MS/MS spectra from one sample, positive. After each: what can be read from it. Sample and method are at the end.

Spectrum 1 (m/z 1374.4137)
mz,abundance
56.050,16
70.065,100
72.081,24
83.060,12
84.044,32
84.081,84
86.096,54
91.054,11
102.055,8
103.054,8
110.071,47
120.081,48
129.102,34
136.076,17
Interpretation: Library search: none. No confident formula. By mass alone: 136.076 C8H10NO+, 129.102 C6H13N2O+, 120.081 C8H10N+, 110.071 C5H8N3+, 103.054 C8H7+, 102.055 C4H8NO2+, 91.054 C7H7+, 86.096 C5H12N+, 84.081 C5H10N+, 84.044 C4H6NO+, 83.060 C4H7N2+, 72.081 C4H10N+, 70.065 C4H8N+, 56.050 C3H6N+. Possible markers: 136.076 (tyrosine immonium), 120.081 (phenylalanine immonium), 110.071 (histidine immonium). It comes off at 305 s.

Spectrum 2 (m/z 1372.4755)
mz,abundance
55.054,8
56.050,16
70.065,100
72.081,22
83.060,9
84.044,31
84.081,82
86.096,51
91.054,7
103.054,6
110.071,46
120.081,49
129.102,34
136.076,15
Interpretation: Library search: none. No confident formula. By mass alone: 136.076 C8H10NO+, 129.102 C6H13N2O+, 120.081 C8H10N+, 110.071 C5H8N3+, 103.054 C8H7+, 91.054 C7H7+, 86.096 C5H12N+, 84.081 C5H10N+, 84.044 C4H6NO+, 83.060 C4H7N2+, 72.081 C4H10N+, 70.065 C4H8N+, 56.050 C3H6N+, 55.054 C4H7+. Possible markers: 120.081 (phenylalanine immonium), 110.071 (histidine immonium), 86.096 (leucine or isoleucine immonium). It comes off at 305 s.

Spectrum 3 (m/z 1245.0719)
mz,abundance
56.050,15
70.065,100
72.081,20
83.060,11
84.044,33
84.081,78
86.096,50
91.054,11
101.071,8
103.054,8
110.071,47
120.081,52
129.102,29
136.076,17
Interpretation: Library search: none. No confident formula. By mass alone: 136.076 C8H10NO+, 129.102 C6H13N2O+, 120.081 C8H10N+, 110.071 C5H8N3+, 103.054 C8H7+, 101.071 C4H9N2O+, 91.054 C7H7+, 86.096 C5H12N+, 84.081 C5H10N+, 84.044 C4H6NO+, 83.060 C4H7N2+, 72.081 C4H10N+, 70.065 C4H8N+, 56.050 C3H6N+. Possible markers: 136.076 (tyrosine immonium), 120.081 (phenylalanine immonium), 110.071 (histidine immonium). It comes off at 305 s.

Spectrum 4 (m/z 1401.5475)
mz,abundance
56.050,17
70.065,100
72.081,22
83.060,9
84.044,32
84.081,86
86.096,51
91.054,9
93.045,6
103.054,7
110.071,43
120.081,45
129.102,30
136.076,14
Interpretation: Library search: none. No confident formula. By mass alone: 136.076 C8H10NO+, 129.102 C6H13N2O+, 120.081 C8H10N+, 110.071 C5H8N3+, 103.054 C8H7+, 93.045 C5H5N2+, 91.054 C7H7+, 86.096 C5H12N+, 84.081 C5H10N+, 84.044 C4H6NO+, 83.060 C4H7N2+, 72.081 C4H10N+, 70.065 C4H8N+, 56.050 C3H6N+. Possible markers: 120.081 (phenylalanine immonium), 110.071 (histidine immonium), 86.096 (leucine or isoleucine immonium). It comes off at 306 s.

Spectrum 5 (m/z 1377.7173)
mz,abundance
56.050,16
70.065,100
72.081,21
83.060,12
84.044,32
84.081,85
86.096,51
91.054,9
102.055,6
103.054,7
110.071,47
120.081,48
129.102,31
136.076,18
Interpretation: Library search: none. No confident formula. By mass alone: 136.076 C8H10NO+, 129.102 C6H13N2O+, 120.081 C8H10N+, 110.071 C5H8N3+, 103.054 C8H7+, 102.055 C4H8NO2+, 91.054 C7H7+, 86.096 C5H12N+, 84.081 C5H10N+, 84.044 C4H6NO+, 83.060 C4H7N2+, 72.081 C4H10N+, 70.065 C4H8N+, 56.050 C3H6N+. Possible markers: 136.076 (tyrosine immonium), 120.081 (phenylalanine immonium), 110.071 (histidine immonium). It comes off at 306 s.

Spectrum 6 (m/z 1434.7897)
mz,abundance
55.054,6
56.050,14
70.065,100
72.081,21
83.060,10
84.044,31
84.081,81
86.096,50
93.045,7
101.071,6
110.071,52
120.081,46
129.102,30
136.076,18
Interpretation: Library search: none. No confident formula. By mass alone: 136.076 C8H10NO+, 129.102 C6H13N2O+, 120.081 C8H10N+, 110.071 C5H8N3+, 101.071 C4H9N2O+, 93.045 C5H5N2+, 86.096 C5H12N+, 84.081 C5H10N+, 84.044 C4H6NO+, 83.060 C4H7N2+, 72.081 C4H10N+, 70.065 C4H8N+, 56.050 C3H6N+, 55.054 C4H7+. Possible markers: 136.076 (tyrosine immonium), 120.081 (phenylalanine immonium), 110.071 (histidine immonium). It comes off at 306 s.

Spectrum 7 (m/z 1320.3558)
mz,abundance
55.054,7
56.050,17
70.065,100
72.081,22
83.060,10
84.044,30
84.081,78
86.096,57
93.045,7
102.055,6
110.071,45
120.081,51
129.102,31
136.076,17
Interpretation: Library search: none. No confident formula. By mass alone: 136.076 C8H10NO+, 129.102 C6H13N2O+, 120.081 C8H10N+, 110.071 C5H8N3+, 102.055 C4H8NO2+, 93.045 C5H5N2+, 86.096 C5H12N+, 84.081 C5H10N+, 84.044 C4H6NO+, 83.060 C4H7N2+, 72.081 C4H10N+, 70.065 C4H8N+, 56.050 C3H6N+, 55.054 C4H7+. Possible markers: 136.076 (tyrosine immonium), 120.081 (phenylalanine immonium), 110.071 (histidine immonium). It comes off at 307 s.

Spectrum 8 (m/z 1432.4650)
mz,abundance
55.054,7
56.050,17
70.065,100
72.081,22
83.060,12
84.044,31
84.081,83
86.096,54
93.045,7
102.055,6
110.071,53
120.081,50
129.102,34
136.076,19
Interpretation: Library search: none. No confident formula. By mass alone: 136.076 C8H10NO+, 129.102 C6H13N2O+, 120.081 C8H10N+, 110.071 C5H8N3+, 102.055 C4H8NO2+, 93.045 C5H5N2+, 86.096 C5H12N+, 84.081 C5H10N+, 84.044 C4H6NO+, 83.060 C4H7N2+, 72.081 C4H10N+, 70.065 C4H8N+, 56.050 C3H6N+, 55.054 C4H7+. Possible markers: 136.076 (tyrosine immonium), 120.081 (phenylalanine immonium), 110.071 (histidine immonium). It comes off at 307 s.

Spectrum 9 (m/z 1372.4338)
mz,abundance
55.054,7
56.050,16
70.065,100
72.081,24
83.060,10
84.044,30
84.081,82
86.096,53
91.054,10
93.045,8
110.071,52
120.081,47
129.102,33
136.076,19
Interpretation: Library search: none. No confident formula. By mass alone: 136.076 C8H10NO+, 129.102 C6H13N2O+, 120.081 C8H10N+, 110.071 C5H8N3+, 93.045 C5H5N2+, 91.054 C7H7+, 86.096 C5H12N+, 84.081 C5H10N+, 84.044 C4H6NO+, 83.060 C4H7N2+, 72.081 C4H10N+, 70.065 C4H8N+, 56.050 C3H6N+, 55.054 C4H7+. Possible markers: 136.076 (tyrosine immonium), 120.081 (phenylalanine immonium), 110.071 (histidine immonium). It comes off at 308 s.

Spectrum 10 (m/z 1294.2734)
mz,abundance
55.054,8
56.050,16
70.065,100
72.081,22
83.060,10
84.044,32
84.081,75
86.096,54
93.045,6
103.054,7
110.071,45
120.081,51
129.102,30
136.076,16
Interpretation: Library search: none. No confident formula. By mass alone: 136.076 C8H10NO+, 129.102 C6H13N2O+, 120.081 C8H10N+, 110.071 C5H8N3+, 103.054 C8H7+, 93.045 C5H5N2+, 86.096 C5H12N+, 84.081 C5H10N+, 84.044 C4H6NO+, 83.060 C4H7N2+, 72.081 C4H10N+, 70.065 C4H8N+, 56.050 C3H6N+, 55.054 C4H7+. Possible markers: 136.076 (tyrosine immonium), 120.081 (phenylalanine immonium), 110.071 (histidine immonium). It comes off at 308 s.

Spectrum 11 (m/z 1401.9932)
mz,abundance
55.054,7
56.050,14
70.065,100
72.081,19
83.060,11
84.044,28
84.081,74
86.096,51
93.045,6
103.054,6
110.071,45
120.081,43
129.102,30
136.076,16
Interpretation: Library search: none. No confident formula. By mass alone: 136.076 C8H10NO+, 129.102 C6H13N2O+, 120.081 C8H10N+, 110.071 C5H8N3+, 103.054 C8H7+, 93.045 C5H5N2+, 86.096 C5H12N+, 84.081 C5H10N+, 84.044 C4H6NO+, 83.060 C4H7N2+, 72.081 C4H10N+, 70.065 C4H8N+, 56.050 C3H6N+, 55.054 C4H7+. Possible markers: 136.076 (tyrosine immonium), 120.081 (phenylalanine immonium), 110.071 (histidine immonium). It comes off at 308 s.

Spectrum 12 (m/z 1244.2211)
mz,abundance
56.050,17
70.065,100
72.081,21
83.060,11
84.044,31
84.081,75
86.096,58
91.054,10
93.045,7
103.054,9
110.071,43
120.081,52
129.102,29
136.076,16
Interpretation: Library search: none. No confident formula. By mass alone: 136.076 C8H10NO+, 129.102 C6H13N2O+, 120.081 C8H10N+, 110.071 C5H8N3+, 103.054 C8H7+, 93.045 C5H5N2+, 91.054 C7H7+, 86.096 C5H12N+, 84.081 C5H10N+, 84.044 C4H6NO+, 83.060 C4H7N2+, 72.081 C4H10N+, 70.065 C4H8N+, 56.050 C3H6N+. Possible markers: 136.076 (tyrosine immonium), 120.081 (phenylalanine immonium), 110.071 (histidine immonium). It comes off at 308 s.

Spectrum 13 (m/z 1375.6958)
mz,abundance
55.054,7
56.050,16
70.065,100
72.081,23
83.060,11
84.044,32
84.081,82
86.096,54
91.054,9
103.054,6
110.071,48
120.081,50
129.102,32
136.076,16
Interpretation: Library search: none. No confident formula. By mass alone: 136.076 C8H10NO+, 129.102 C6H13N2O+, 120.081 C8H10N+, 110.071 C5H8N3+, 103.054 C8H7+, 91.054 C7H7+, 86.096 C5H12N+, 84.081 C5H10N+, 84.044 C4H6NO+, 83.060 C4H7N2+, 72.081 C4H10N+, 70.065 C4H8N+, 56.050 C3H6N+, 55.054 C4H7+. Possible markers: 136.076 (tyrosine immonium), 120.081 (phenylalanine immonium), 110.071 (histidine immonium). It comes off at 308 s.

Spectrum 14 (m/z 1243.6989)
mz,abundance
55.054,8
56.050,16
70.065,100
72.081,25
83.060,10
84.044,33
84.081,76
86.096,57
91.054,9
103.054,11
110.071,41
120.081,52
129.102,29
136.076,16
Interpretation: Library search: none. No confident formula. By mass alone: 136.076 C8H10NO+, 129.102 C6H13N2O+, 120.081 C8H10N+, 110.071 C5H8N3+, 103.054 C8H7+, 91.054 C7H7+, 86.096 C5H12N+, 84.081 C5H10N+, 84.044 C4H6NO+, 83.060 C4H7N2+, 72.081 C4H10N+, 70.065 C4H8N+, 56.050 C3H6N+, 55.054 C4H7+. Possible markers: 136.076 (tyrosine immonium), 120.081 (phenylalanine immonium), 110.071 (histidine immonium). It comes off at 308 s.

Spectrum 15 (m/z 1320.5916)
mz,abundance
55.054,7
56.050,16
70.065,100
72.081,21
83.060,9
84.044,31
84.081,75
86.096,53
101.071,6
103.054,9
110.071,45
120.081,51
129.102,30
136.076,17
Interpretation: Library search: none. No confident formula. By mass alone: 136.076 C8H10NO+, 129.102 C6H13N2O+, 120.081 C8H10N+, 110.071 C5H8N3+, 103.054 C8H7+, 101.071 C4H9N2O+, 86.096 C5H12N+, 84.081 C5H10N+, 84.044 C4H6NO+, 83.060 C4H7N2+, 72.081 C4H10N+, 70.065 C4H8N+, 56.050 C3H6N+, 55.054 C4H7+. Possible markers: 136.076 (tyrosine immonium), 120.081 (phenylalanine immonium), 110.071 (histidine immonium). It comes off at 309 s.

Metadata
Sample origin: Mus musculus
Instrument: Q Exactive
Extract: 70% methanol
Material: blood serum
Dataset: BAAT knockout mouse metabolome
